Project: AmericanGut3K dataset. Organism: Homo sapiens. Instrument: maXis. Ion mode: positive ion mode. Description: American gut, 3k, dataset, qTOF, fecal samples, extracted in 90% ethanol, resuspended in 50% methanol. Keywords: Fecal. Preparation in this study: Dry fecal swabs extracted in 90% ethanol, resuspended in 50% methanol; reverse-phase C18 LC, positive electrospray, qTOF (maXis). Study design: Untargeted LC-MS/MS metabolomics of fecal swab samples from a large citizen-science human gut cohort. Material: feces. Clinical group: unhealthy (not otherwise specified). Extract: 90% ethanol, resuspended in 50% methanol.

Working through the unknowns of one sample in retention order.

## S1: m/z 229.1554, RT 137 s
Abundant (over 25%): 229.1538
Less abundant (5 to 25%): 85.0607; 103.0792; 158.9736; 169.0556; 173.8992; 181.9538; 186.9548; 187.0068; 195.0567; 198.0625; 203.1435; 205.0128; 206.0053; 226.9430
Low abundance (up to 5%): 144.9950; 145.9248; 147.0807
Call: Tentative composition C11H21N2O3+. This scan alone may not settle the call.

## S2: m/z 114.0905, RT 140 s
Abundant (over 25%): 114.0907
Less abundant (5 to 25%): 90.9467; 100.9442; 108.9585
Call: Tentative composition C6H12NO+. This scan alone may not settle the call.

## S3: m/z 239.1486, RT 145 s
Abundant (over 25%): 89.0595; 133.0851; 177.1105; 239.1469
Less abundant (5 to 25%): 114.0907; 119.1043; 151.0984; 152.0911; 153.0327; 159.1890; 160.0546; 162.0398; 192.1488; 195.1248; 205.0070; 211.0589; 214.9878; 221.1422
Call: Likely pentaethylene glycol, OCCOCCOCCOCCOCCO (C10H22O6, [M+H]+).
Fragment ions: m/z 89.0595 C4H9O2+ (*CCOCCO); m/z 239.1469 precursor
Structure candidates for C10H22O6 [M+H]+, most likely first: pentaethylene glycol, OCCOCCOCCOCCOCCO (81%); not listed (19%)

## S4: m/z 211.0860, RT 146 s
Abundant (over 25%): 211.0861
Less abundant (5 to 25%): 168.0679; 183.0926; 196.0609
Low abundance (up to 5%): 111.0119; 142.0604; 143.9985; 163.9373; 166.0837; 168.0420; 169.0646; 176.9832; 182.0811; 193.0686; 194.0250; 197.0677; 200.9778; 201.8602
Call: Ion formula C13H11N2O+; adduct and structure open. This scan alone may not settle the call.

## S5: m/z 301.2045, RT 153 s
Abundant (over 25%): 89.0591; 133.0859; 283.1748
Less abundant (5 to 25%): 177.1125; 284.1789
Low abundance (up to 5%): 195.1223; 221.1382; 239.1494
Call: Fragments with one fitting formula: 89.0591 C4H9O2+. Commonly read as 89.0591 (polyethylene glycol unit), though other structures fit. No confident formula. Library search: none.

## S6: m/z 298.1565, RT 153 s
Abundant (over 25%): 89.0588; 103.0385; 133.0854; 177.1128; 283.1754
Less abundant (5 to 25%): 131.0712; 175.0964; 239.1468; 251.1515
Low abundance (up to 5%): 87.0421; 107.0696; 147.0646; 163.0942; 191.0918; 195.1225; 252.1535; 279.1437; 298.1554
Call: Fragments with one fitting formula: 89.0588 C4H9O2+. Commonly read as 89.0588 (polyethylene glycol unit), though other structures fit. No confident formula. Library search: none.

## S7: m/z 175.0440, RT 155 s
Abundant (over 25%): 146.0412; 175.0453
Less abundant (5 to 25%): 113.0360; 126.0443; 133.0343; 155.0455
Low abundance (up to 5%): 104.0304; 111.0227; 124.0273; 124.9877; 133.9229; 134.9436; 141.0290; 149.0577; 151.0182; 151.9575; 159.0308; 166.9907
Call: Mass differences fit C2H2O to 133.0343. No confident formula. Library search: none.

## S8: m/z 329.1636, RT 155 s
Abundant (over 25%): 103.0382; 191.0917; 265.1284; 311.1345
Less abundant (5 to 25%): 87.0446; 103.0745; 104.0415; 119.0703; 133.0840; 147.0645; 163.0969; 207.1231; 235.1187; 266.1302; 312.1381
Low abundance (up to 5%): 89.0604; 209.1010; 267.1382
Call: Fragments with one fitting formula: 119.0703 C5H11O3+, 103.0382 C4H7O3+, 87.0446 C4H7O2+. No confident formula. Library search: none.

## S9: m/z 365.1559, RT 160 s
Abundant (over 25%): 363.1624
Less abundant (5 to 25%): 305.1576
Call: Tentative composition C14H30KO8+. This ion alone may not settle the call. Much of the strong signal is not assigned to this ion.

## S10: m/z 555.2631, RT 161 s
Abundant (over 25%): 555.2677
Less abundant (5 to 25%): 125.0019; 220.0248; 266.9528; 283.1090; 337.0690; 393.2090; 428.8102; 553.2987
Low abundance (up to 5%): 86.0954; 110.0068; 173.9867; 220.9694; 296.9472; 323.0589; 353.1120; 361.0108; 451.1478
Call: Mass differences fit C6H10O5 to 393.2090. Fragments with one fitting formula: 86.0954 C5H12N+. Commonly read as 86.0954 (leucine or isoleucine immonium), though other structures fit. No confident formula. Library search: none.

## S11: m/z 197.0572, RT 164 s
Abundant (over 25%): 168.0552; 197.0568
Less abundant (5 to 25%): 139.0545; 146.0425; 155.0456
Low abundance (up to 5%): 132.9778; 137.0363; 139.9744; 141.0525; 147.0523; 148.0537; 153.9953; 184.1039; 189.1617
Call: Tentative composition C11H10NaO2+. This ion alone may not settle the call.
Fragment ions: m/z 139.0545 C11H7+ (H3NaO2 lost); m/z 155.0456 C9H8NaO+ (C2H2O lost); m/z 168.0552 C10H9NaO+•; m/z 197.0568 precursor

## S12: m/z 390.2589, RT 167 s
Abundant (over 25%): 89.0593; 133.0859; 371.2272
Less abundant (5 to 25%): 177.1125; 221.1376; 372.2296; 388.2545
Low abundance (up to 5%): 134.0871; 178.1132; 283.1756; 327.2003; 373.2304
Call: Fragments with one fitting formula: 89.0593 C4H9O2+. Commonly read as 89.0593 (polyethylene glycol unit), though other structures fit. No confident formula. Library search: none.

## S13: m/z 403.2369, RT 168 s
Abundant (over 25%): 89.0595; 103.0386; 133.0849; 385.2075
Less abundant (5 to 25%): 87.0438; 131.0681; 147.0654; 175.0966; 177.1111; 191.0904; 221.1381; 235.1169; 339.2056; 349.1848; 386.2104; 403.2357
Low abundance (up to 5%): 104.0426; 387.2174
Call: Probably not a sample metabolite as such: magnesium adduct ion, MgC14H36N4O6Na+.

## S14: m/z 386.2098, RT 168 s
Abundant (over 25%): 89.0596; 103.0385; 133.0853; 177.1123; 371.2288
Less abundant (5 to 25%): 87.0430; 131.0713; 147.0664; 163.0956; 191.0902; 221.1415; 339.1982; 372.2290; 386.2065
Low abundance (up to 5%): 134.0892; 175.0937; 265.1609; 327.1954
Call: Probably not a sample metabolite as such: magnesium adduct ion, MgC13H34N2O9+.

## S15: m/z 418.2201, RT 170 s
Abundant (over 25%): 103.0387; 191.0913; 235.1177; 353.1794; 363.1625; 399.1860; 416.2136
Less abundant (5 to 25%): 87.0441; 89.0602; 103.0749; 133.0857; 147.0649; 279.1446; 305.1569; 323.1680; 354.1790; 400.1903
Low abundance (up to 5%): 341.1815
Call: Fragments with one fitting formula: 103.0387 C4H7O3+, 89.0602 C4H9O2+, 87.0441 C4H7O2+. No confident formula. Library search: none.

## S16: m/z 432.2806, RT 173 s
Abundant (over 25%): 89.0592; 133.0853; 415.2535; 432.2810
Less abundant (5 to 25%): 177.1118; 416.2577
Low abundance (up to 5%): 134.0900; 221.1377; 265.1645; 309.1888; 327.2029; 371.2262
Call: Likely Nonaethylene glycol, OCCOCCOCCOCCOCCOCCOCCOCCOCCO (C18H38O10, [M+NH4]+). Likely class: Organooxygen compounds.
Fragment ions: m/z 89.0592 C4H9O2+ (*CCOCCO); m/z 415.2535 C18H39O10+ (NH3 lost); m/z 432.2810 precursor
Structure candidates for C18H38O10 [M+NH4]+, most likely first: Nonaethylene glycol, OCCOCCOCCOCCOCCOCCOCCOCCOCCO (87%); not listed (13%)

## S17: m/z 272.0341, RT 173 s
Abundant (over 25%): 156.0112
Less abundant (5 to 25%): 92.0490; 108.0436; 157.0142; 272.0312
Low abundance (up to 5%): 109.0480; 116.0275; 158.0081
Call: Fragments with one fitting formula: 92.0490 C6H6N+. Formula candidates: C9H10N3O5S+ 0.47. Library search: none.

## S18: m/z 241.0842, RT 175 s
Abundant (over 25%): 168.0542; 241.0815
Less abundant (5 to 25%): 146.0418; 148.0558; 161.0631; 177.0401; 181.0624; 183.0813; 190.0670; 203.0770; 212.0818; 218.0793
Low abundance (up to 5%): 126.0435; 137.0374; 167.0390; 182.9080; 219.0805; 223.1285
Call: Tentative composition C13H14NaO3+. This ion alone may not settle the call.

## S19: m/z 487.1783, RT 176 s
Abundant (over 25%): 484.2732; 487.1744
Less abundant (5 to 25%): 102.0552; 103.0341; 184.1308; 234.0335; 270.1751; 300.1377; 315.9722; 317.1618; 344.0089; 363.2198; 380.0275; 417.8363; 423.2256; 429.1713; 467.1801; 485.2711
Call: Fragments with one fitting formula: 102.0552 C4H8NO2+. No confident formula. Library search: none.

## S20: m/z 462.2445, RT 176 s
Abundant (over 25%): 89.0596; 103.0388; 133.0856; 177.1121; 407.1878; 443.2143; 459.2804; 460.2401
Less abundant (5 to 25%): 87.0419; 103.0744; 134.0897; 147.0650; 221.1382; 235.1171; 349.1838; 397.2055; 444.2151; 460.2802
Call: Fragments with one fitting formula: 103.0388 C4H7O3+, 89.0596 C4H9O2+. Commonly read as 89.0596 (polyethylene glycol unit), though other structures fit. No confident formula. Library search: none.

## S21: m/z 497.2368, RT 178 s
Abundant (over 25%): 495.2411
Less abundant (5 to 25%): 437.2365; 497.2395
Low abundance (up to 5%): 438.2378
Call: Tentative composition C20H42KO11+. This ion alone may not settle the call. Much of the strong signal is not assigned to this ion.

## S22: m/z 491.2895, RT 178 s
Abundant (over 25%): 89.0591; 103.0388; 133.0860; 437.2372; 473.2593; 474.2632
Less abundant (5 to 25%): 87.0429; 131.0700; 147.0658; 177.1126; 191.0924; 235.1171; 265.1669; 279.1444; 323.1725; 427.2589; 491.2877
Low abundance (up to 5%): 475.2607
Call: Tentative composition C28H44O5P+. This spectrum alone may not be enough to confirm it.

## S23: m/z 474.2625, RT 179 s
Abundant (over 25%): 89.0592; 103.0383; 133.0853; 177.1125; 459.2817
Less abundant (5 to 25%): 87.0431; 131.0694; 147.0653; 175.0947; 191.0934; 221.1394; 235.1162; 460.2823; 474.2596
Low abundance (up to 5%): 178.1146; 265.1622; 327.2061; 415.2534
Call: Fragments with one fitting formula: 103.0383 C4H7O3+, 89.0592 C4H9O2+, 87.0431 C4H7O2+. Commonly read as 89.0592 (polyethylene glycol unit), though other structures fit. No confident formula. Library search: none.

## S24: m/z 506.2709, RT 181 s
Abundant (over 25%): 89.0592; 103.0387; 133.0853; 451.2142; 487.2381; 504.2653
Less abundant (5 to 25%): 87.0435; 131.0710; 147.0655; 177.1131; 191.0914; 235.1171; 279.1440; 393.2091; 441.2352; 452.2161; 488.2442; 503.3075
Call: Fragments with one fitting formula: 131.0710 C6H11O3+, 103.0387 C4H7O3+, 89.0592 C4H9O2+, 87.0435 C4H7O2+. Commonly read as 89.0592 (polyethylene glycol unit), though other structures fit. No confident formula. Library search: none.

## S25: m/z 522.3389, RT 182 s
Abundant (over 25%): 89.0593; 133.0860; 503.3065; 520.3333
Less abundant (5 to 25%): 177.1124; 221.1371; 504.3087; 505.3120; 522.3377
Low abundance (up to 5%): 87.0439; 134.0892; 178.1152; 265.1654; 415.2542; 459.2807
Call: Tentative composition C22H50NO12+. The selected precursor is its M+2 isotope peak.
